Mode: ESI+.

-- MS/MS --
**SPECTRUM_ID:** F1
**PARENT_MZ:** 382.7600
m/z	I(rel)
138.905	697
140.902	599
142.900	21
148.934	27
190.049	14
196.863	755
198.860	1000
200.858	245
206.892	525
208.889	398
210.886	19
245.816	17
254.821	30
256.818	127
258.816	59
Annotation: Likely inorganic or metal-containing ion. Eluted at 2.6 min.

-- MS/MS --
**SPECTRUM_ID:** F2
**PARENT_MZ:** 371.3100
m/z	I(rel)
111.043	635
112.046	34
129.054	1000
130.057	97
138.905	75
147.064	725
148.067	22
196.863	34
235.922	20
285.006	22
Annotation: Low-mass fragments fit 129.054 C6H9O3+, 111.043 C6H7O2+. No formula scored well. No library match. Eluted at 2.6 min.

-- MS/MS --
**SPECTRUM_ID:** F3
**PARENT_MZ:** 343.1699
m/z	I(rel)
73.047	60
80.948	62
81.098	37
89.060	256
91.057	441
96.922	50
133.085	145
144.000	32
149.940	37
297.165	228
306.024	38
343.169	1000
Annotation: Neutral losses: CH2O2 to 297.165. Low-mass fragments fit 133.085 C6H13O3+, 89.060 C4H9O2+. No formula scored well. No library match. Eluted at 2.6 min.

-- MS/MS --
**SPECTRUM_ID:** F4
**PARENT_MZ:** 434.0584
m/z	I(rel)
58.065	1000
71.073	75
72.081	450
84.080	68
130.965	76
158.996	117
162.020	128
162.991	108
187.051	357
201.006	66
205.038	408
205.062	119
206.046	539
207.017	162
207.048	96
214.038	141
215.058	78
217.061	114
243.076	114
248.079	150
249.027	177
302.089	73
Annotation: Low-mass fragments fit 84.080 C5H10N+, 72.081 C4H10N+, 58.065 C3H8N+. Formula candidates: C18H18ClNNaO8+, score 0.14. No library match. Eluted at 2.7 min.

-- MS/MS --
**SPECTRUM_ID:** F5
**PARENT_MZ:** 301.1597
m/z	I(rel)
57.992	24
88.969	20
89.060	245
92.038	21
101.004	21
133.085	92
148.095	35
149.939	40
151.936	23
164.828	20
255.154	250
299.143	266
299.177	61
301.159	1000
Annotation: Neutral losses: CH2O2 to 255.154. Low-mass fragments fit 148.095 C6H14NO3+, 89.060 C4H9O2+. No formula scored well. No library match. Eluted at 2.7 min.

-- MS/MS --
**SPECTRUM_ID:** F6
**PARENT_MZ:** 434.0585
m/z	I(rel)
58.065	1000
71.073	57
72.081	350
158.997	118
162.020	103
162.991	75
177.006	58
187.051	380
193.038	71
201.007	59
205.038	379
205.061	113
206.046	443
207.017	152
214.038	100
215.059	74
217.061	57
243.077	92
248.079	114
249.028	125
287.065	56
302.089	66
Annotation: Low-mass fragments fit 72.081 C4H10N+, 58.065 C3H8N+. Formula candidates: C18H18ClNNaO8+, score 0.13. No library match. Eluted at 2.8 min.

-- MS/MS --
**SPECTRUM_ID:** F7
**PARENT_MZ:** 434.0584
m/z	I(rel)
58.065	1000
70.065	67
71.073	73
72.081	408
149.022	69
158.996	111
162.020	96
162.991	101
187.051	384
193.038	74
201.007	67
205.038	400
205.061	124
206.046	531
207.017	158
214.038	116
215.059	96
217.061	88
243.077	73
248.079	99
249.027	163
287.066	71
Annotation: Low-mass fragments fit 72.081 C4H10N+, 70.065 C4H8N+, 58.065 C3H8N+. Formula candidates: C18H18ClNNaO8+, score 0.14. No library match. Eluted at 2.8 min.

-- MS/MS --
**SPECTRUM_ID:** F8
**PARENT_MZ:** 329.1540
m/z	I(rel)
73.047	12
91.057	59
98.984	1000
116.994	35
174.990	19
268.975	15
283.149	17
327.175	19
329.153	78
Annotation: Formula candidates: C14H26NaO7+, score 0.41. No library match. Eluted at 2.9 min.

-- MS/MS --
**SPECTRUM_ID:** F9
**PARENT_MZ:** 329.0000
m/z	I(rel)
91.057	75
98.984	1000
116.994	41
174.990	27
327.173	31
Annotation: Ion C10H14KN2O4S2+, likely [M+K]+ of C10H14N2O4S2; structure open. Class: Benzene and substituted derivatives. A better scan would help confirm this. Eluted at 2.9 min.
Annotated peaks: 116.994 = C2H6KO3+; 98.984 = C2H4KO2+; 91.057 = C4H11S+

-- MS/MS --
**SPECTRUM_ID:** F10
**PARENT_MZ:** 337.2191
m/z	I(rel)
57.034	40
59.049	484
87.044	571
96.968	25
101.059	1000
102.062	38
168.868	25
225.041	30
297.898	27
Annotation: Ion C16H33O7+, likely [M+H]+ of C16H32O7; structure open. A better scan would help confirm this. Eluted at 2.9 min.
Annotated peaks: 101.059 = C5H9O2+; 87.044 = C4H7O2+; 59.049 = C3H7O+; 57.034 = C3H5O+

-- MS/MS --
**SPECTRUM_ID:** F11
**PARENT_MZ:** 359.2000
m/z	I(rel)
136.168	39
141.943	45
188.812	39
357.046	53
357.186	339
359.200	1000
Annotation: Composition C16H32NaO7+; not identified further. This ion alone may not settle the call. Eluted at 2.9 min.

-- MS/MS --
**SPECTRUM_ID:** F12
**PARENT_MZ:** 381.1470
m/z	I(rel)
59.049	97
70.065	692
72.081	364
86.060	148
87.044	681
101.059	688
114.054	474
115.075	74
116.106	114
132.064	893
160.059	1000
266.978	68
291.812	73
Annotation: Tentatively EGTA, O=C(O)CN(CCOCCOCCN(CC(=O)O)CC(=O)O)CC(=O)O (C14H24N2O10, [M+H]+). Class: Carboxylic acids and derivatives. Eluted at 2.9 min.
Annotated peaks: 160.059 = C6H10NO4+; 132.064 = C5H10NO3+; 116.106 = C6H14NO+; 115.075 = C6H11O2+; 114.054 = C5H8NO2+; 101.059 = C5H9O2+; 87.044 = C4H7O2+; 86.060 = C4H8NO+; 72.081 = C4H10N+; 70.065 = C4H8N+; 59.049 = C3H7O+
Possible structures for C14H24N2O10 [M+H]+ (probability): EGTA, O=C(O)CN(CCOCCOCCN(CC(=O)O)CC(=O)O)CC(=O)O: 0.58; CC(OCCN(CC(=O)O)CC(=O)O)OCCN(CC(=O)O)CC(=O)O: 0.06; CCN(CC(=O)O)C(OCCOC(C(=O)O)N(CC)CC(=O)O)C(=O)O: 0.06; O=C(O)CN(CCN(CC(=O)O)C(CCO)(CCO)C(=O)O)CC(=O)O: 0.05; CCN(CC(=O)O)C(OC(C)OC(C(=O)O)N(CC)CC(=O)O)C(=O)O: 0.04; other: 0.21

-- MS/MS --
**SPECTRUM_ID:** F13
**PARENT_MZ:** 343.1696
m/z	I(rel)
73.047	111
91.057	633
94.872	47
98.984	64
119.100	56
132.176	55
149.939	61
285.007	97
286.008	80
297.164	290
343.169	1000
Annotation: Neutral losses: CH2O2 to 297.164. Formula candidates: C21H27O2S+, score 0.44. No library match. Eluted at 3.0 min.

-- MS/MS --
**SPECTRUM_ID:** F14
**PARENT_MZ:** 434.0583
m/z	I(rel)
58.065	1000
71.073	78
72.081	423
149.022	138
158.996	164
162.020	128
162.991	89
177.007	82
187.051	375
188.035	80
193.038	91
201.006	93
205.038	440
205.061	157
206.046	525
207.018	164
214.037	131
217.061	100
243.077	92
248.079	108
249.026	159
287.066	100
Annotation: Low-mass fragments fit 72.081 C4H10N+, 58.065 C3H8N+. Formula candidates: C18H18ClNNaO8+, score 0.14. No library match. Eluted at 3.0 min.

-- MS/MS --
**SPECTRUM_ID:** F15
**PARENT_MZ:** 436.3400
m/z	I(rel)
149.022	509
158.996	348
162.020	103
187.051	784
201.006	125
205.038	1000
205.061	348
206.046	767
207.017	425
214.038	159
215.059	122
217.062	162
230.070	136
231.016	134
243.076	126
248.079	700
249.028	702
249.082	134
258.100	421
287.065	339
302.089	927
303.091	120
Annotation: Best ion formula, uncertain: C26H46NO4+. A better scan would help confirm this. Much of the strong signal is not assigned to this ion. Eluted at 3.0 min.

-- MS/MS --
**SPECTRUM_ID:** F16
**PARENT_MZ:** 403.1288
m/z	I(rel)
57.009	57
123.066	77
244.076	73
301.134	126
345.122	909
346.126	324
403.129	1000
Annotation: Composition C14H24N2NaO10+; not identified further. A better scan would help confirm this. Eluted at 3.0 min.

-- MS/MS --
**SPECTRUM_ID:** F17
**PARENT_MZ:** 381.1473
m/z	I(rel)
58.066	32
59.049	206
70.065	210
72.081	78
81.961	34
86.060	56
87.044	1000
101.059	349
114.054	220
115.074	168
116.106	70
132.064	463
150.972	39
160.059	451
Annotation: Tentatively EGTA, O=C(O)CN(CCOCCOCCN(CC(=O)O)CC(=O)O)CC(=O)O (C14H24N2O10, [M+H]+). Class: Carboxylic acids and derivatives. Eluted at 3.1 min.
Annotated peaks: 160.059 = C6H10NO4+; 132.064 = C5H10NO3+; 116.106 = C6H14NO+; 115.074 = C6H11O2+; 114.054 = C5H8NO2+; 101.059 = C5H9O2+; 87.044 = C4H7O2+; 86.060 = C4H8NO+; 72.081 = C4H10N+; 70.065 = C4H8N+; 59.049 = C3H7O+
Possible structures for C14H24N2O10 [M+H]+ (probability): EGTA, O=C(O)CN(CCOCCOCCN(CC(=O)O)CC(=O)O)CC(=O)O: 0.57; CC(OCCN(CC(=O)O)CC(=O)O)OCCN(CC(=O)O)CC(=O)O: 0.06; CCN(CC(=O)O)C(OCCOC(C(=O)O)N(CC)CC(=O)O)C(=O)O: 0.06; O=C(O)CN(CCN(CC(=O)O)C(CCO)(CCO)C(=O)O)CC(=O)O: 0.05; CCN(CC(=O)O)C(OC(C)OC(C(=O)O)N(CC)CC(=O)O)C(=O)O: 0.04; other: 0.22

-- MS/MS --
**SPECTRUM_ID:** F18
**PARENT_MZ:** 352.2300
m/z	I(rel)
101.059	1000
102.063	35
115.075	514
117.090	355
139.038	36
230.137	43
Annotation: Formula candidates: C16H34NO7+, score 0.82. Top candidate: [M+NH4]+ of C16H30O7. Under C16H34NO7+: fragments: 117.090 C6H13O2+, 115.075 C6H11O2+, 101.059 C5H9O2+. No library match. Eluted at 3.1 min.

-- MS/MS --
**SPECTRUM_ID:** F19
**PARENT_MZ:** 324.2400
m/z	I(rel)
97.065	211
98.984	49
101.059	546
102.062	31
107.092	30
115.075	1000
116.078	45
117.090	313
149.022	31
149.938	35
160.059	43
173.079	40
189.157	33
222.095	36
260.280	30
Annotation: Low-mass fragments fit 117.090 C6H13O2+, 115.075 C6H11O2+, 101.059 C5H9O2+, 97.065 C6H9O+. No formula scored well. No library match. Eluted at 3.1 min.

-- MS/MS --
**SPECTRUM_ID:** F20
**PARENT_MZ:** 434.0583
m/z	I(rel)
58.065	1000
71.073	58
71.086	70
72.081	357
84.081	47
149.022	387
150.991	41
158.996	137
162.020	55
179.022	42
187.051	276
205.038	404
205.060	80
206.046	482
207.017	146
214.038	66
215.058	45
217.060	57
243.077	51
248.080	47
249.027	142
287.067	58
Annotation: Low-mass fragments fit 72.081 C4H10N+, 71.086 C5H11+, 58.065 C3H8N+. Formula candidates: C18H18ClNNaO8+, score 0.15. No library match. Eluted at 3.2 min.

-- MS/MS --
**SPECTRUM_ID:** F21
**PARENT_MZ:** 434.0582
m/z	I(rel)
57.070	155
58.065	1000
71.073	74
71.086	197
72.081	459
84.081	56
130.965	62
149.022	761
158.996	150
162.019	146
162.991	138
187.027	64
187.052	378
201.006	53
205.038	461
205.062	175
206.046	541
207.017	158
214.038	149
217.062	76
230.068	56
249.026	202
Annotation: Low-mass fragments fit 84.081 C5H10N+, 72.081 C4H10N+, 71.086 C5H11+, 58.065 C3H8N+, 57.070 C4H9+. Formula candidates: C18H18ClNNaO8+, score 0.27. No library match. Eluted at 3.2 min.

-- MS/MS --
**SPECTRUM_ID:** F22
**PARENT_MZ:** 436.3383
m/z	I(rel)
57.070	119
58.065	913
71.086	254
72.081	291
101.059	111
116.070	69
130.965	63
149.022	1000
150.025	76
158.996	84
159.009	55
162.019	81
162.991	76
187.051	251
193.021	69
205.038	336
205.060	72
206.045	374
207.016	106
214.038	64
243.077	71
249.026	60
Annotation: Best ion formula, uncertain: C26H46NO4+. Eluted at 3.2 min.
Annotated peaks: 149.022 = C8H5O3+; 116.070 = C5H10NO2+; 101.059 = C5H9O2+; 72.081 = C4H10N+; 71.086 = C5H11+; 58.065 = C3H8N+; 57.070 = C4H9+

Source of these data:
Source: Entotheonella (enriched from Theonella swinhoei)
Acquired on: Q Exactive
Study design: Extracts of the marine sponge Theonella swinhoei (yellow chemotype) were compared with extracts of Entotheonella-enriched cell fractions obtained by differential centrifugation. The aim was to show which sponge natural products are associated with the Entotheonella symbiont.
Dataset: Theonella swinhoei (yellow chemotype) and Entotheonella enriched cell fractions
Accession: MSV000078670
